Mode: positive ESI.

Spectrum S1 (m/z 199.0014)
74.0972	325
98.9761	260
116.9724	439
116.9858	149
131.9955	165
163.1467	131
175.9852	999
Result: Reads as inorganic or metal-containing ion. The spectrum may be mixed. Retention time: 0.1 min. Collision energy 30.

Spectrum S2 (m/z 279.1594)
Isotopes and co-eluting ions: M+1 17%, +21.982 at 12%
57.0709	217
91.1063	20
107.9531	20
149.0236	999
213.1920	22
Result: Tentatively Dibutyl phthalate, CCCCOC(=O)c1ccccc1C(=O)OCCCC or a related isomer (C16H22O4, [M+H]+). Likely class: Benzene and substituted derivatives. Retention time: 0.2 min. Collision energy 30.
Peak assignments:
m/z 149.0236 C8H5O3+
m/z 57.0709 C4H9+
Chance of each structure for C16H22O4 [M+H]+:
Dibutyl phthalate, CCCCOC(=O)c1ccccc1C(=O)OCCCC 0.53
Diisobutyl phthalate, CC(C)COC(=O)c1ccccc1C(=O)OCC(C)C 0.14
MEHP, CCCCC(CC)COC(=O)c1ccccc1C(=O)O 0.05
none of these 0.28

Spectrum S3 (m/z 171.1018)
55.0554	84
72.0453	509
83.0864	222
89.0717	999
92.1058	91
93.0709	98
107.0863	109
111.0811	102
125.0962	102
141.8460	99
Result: Ion formula C9H15O3+; adduct and structure open. The spectrum may be mixed. Retention time: 0.1 min. Collision energy 30.

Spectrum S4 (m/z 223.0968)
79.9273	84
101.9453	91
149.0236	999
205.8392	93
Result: Tentatively Diethyl phthalate, CCOC(=O)c1ccccc1C(=O)OCC or a related isomer (C12H14O4, [M+H]+). The spectrum may be mixed. Retention time: 0.2 min. Collision energy 30.
Peak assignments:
m/z 149.0236 C8H5O3+
Chance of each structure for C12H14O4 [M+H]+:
Diethyl phthalate, CCOC(=O)c1ccccc1C(=O)OCC 0.48
Monobutyl phthalate, CCCCOC(=O)c1ccccc1C(=O)O 0.28
none of these 0.24

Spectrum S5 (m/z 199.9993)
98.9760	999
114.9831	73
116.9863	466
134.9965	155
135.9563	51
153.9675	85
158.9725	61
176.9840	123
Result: Reads as inorganic or metal-containing ion. This scan alone may not settle the call. The spectrum may be mixed. Retention time: 0.2 min. Collision energy 30.

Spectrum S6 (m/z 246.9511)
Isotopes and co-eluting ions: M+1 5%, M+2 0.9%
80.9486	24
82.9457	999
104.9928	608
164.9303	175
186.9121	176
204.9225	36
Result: Reads as inorganic or metal-containing ion. Retention time: 0.3 min. Collision energy 30.

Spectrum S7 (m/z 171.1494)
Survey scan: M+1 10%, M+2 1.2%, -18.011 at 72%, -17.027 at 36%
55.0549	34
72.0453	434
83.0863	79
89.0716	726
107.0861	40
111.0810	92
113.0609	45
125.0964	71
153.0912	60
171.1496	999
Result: Tentatively 3-Cyclohexyl-1,1-dimethylurea, CN(C)C(=O)NC1CCCCC1 (C9H18N2O, [M+H]+). Retention time: 0.2 min. Collision energy 30.
Peak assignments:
m/z 171.1496 C9H19N2O+ (precursor)
m/z 125.0964 C8H13O+
m/z 111.0810 C7H11O+
m/z 107.0861 C8H11+
m/z 89.0716 C3H9N2O+
m/z 83.0863 C6H11+
m/z 72.0453 C3H6NO+
m/z 55.0549 C4H7+
Chance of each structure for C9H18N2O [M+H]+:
3-Cyclohexyl-1,1-dimethylurea, CN(C)C(=O)NC1CCCCC1 0.64
none of these 0.36

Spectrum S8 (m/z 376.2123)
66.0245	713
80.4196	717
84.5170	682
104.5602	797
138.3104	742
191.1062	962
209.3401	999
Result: Ion formula C21H30NO5+; adduct and structure open. This scan alone may not settle the call. Some main peaks are unassigned, so the spectrum may be mixed. The spectrum may be mixed. Retention time: 0.1 min. Collision energy 30.

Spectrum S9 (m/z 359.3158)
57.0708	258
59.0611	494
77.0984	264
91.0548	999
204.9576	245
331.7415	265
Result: Best ion formula, uncertain: C21H43O4+. This scan alone may not settle the call. Some main peaks are unassigned, so the spectrum may be mixed. The spectrum may be mixed. Retention time: 0.1 min. Collision energy 30.

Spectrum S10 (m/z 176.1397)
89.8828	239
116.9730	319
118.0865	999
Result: Best ion formula, uncertain: C7H18N3O2+. The spectrum may be mixed. Retention time: 0.1 min. Collision energy 30.
Peak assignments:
m/z 118.0865 C5H12NO2+
Chance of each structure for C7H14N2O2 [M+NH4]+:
3-[Bis(2-hydroxyethyl)amino]propanenitrile, N#CCCN(CCO)CCO 0.14
none of these 0.86

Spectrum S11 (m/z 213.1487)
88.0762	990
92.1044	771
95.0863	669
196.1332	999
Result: Best ion formula, uncertain: C12H21O3+. This scan alone may not settle the call. Some main peaks are unassigned, so the spectrum may be mixed. The spectrum may be mixed. Retention time: 0.1 min. Collision energy 30.

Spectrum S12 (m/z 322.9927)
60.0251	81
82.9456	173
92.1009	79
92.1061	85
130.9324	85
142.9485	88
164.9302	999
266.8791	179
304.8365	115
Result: Reads as inorganic or metal-containing ion. Retention time: 0.2 min. Collision energy 30.

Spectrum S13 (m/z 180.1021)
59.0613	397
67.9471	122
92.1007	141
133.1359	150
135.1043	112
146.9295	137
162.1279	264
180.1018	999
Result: Best ion formula, uncertain: C10H14NO2+. The spectrum may be mixed. Retention time: 0.1 min. Collision energy 30.

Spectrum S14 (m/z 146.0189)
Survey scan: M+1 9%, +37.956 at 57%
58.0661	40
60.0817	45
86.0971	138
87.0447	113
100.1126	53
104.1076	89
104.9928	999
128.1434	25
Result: Probably not a sample metabolite as such: salt cluster ion, C4H6NO2Na2+. This scan alone may not settle the call. Retention time: 0.3 min. Collision energy 30.

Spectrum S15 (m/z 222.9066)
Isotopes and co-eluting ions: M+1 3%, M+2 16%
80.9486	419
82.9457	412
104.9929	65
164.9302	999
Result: Reads as inorganic or metal-containing ion. Retention time: 0.3 min. Collision energy 30.

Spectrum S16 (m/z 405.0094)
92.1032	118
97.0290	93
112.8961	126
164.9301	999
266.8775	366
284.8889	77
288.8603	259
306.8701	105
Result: Best ion formula, uncertain: C9H15N2O12P2+. Some main peaks are unassigned, so the spectrum may be mixed. The spectrum may be mixed. Retention time: 0.2 min. Collision energy 30.

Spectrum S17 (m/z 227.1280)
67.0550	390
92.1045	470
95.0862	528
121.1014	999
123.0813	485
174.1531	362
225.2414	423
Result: Best ion formula, uncertain: C12H19O4+. The spectrum may be mixed. Retention time: 0.1 min. Collision energy 30.
Peak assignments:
m/z 123.0813 C8H11O+
m/z 121.1014 C9H13+
m/z 95.0862 C7H11+
m/z 67.0550 C5H7+

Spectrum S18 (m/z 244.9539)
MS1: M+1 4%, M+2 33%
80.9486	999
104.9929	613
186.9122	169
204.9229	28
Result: Reads as inorganic or metal-containing ion. Retention time: 0.2 min. Collision energy 30.

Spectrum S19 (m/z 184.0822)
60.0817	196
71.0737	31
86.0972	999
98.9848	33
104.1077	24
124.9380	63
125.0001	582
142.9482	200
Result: Unassigned. The spectrum may be mixed. Retention time: 0.2 min. Collision energy 30.

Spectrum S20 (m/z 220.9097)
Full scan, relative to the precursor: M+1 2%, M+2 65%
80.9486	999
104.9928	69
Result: Probably not a sample metabolite as such: salt cluster ion, C2H3O2Cl2Na4+. Retention time: 0.3 min. Collision energy 30.

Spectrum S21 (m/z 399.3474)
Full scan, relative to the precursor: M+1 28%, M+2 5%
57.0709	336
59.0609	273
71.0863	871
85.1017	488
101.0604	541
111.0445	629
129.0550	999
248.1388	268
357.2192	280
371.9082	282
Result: Ion C24H47O4+, likely [M+H]+ of C24H46O4; structure open. Retention time: 0.2 min. Collision energy 30.
Peak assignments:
m/z 129.0550 C6H9O3+
m/z 111.0445 C6H7O2+
m/z 101.0604 C5H9O2+
m/z 85.1017 C6H13+
m/z 71.0863 C5H11+
m/z 57.0709 C4H9+
Chance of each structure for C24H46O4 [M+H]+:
bis(7-methyloctyl) hexanedioate, CC(C)CCCCCCOC(=O)CCCCC(=O)OCCCCCCC(C)C 0.16
dinonyl hexanedioate, CCCCCCCCCOC(=O)CCCCC(=O)OCCCCCCCCC 0.03
none of these 0.81

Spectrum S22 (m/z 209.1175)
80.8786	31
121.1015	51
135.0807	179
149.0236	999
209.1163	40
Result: Ion formula C12H17O3+; adduct and structure open. May be an in-source fragment. Some main peaks are unassigned, so the spectrum may be mixed. The spectrum may be mixed. Retention time: 0.1 min. Collision energy 30.

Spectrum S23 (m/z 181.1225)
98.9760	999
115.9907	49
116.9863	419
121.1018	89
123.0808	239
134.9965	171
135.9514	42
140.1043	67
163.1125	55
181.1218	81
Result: Ion formula C11H17O2+; adduct and structure open. Another ion of the same compound would help confirm this. Some main peaks are unassigned, so the spectrum may be mixed. The spectrum may be mixed. Retention time: 0.1 min. Collision energy 30.

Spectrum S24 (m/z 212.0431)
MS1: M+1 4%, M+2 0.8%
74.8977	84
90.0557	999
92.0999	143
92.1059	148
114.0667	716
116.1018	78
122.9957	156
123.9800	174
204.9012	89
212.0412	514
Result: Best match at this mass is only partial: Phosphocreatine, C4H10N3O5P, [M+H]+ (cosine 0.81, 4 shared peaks). Formula candidates: C4H11N3O5P+, score 0.79. Top candidate: [M+H]+ of C4H10N3O5P. Assuming C4H11N3O5P+: assigned ions: 123.9800 CH3NO4P+, 114.0667 C4H8N3O+, 90.0557 C3H8NO2+. Precursor loses H3PO4 to 114.0667. Retention time: 0.2 min. Collision energy 30.

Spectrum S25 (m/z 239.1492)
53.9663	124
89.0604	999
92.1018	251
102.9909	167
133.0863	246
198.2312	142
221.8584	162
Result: Likely pentaethylene glycol, OCCOCCOCCOCCOCCO (C10H22O6, [M+H]+). The spectrum may be mixed. Retention time: 0.1 min. Collision energy 30.
Peak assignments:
m/z 133.0863 C6H13O3+
m/z 89.0604 C4H9O2+
Chance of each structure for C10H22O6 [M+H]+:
pentaethylene glycol, OCCOCCOCCOCCOCCO 0.77
none of these 0.23

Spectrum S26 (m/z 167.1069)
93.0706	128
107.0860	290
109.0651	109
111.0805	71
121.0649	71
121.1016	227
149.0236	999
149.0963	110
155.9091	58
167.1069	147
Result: Ion formula C10H15O2+; adduct and structure open. The spectrum may be mixed. Retention time: 0.1 min. Collision energy 30.

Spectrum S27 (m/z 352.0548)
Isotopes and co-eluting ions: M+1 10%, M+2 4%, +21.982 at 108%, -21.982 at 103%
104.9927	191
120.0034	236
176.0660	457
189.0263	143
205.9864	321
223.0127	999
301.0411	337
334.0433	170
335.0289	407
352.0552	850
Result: Precursor loses NH3 to 335.0289, C5H7NO3 to 223.0127. Retention time: 0.2 min. Collision energy 30.

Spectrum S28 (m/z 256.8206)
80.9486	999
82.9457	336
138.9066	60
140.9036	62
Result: Reads as inorganic or metal-containing ion. Retention time: 0.3 min. Collision energy 30.

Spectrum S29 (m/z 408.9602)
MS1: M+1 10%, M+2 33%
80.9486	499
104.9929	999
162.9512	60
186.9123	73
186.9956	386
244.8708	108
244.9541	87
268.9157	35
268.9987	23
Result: Probably not a sample metabolite as such: salt cluster ion, C8H12O8ClNa6+. Retention time: 0.3 min. Collision energy 30.

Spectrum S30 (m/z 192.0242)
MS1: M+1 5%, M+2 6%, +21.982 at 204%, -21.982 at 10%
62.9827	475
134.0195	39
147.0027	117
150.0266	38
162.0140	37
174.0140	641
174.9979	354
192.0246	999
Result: Precursor loses NH3 to 174.9979, H2O to 174.0140, CH3NO to 147.0027, C5H7NO3 to 62.9827. Retention time: 0.2 min. Collision energy 30.

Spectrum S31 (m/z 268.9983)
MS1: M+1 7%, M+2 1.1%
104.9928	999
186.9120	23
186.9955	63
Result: Probably not a sample metabolite as such: salt cluster ion, C6H9O6Na4+. Retention time: 0.2 min. Collision energy 30.

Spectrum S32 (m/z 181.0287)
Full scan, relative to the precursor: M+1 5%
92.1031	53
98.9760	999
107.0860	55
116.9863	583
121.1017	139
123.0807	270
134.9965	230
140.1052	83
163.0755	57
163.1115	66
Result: Probably not a sample metabolite as such: calcium adduct ion, CaC6H9N2O2+. Retention time: 0.2 min. Collision energy 30.

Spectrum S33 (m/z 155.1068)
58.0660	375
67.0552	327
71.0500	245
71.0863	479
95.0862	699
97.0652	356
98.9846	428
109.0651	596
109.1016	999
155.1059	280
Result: Ion C9H15O2+, likely [M+H]+ of C9H14O2; structure open. The spectrum may be mixed. Retention time: 0.1 min. Collision energy 30.
Peak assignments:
m/z 155.1059 C9H15O2+ (precursor)
m/z 109.1016 C8H13+
m/z 109.0651 C7H9O+
m/z 97.0652 C6H9O+
m/z 95.0862 C7H11+
m/z 71.0863 C5H11+
m/z 71.0500 C4H7O+
m/z 67.0552 C5H7+
Chance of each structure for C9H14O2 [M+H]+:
but-2-enyl 3-methylbut-2-enoate, CC=CCOC(=O)C=C(C)C 0.24
prop-2-ynyl 3-methylpentanoate, C#CCOC(=O)CC(C)CC 0.05
none of these 0.71

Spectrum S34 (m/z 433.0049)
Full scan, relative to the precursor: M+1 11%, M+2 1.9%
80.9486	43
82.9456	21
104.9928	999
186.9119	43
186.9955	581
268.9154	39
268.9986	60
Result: Probably not a sample metabolite as such: salt cluster ion, C10H15O10Na6+. Retention time: 0.3 min. Collision energy 30.

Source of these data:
Sample origin: Homo sapiens
Acquired on: Thermo Q Exactive Orbitrap
Sample metadata: strain: A375; material: melanoma cells; method: positive ion mode, C18 reversed phase; extract: methanol; chromatography: Reversed phase; Phenomenex Kinetex C18 (30 x 2.1mm,1.7 um)
Title: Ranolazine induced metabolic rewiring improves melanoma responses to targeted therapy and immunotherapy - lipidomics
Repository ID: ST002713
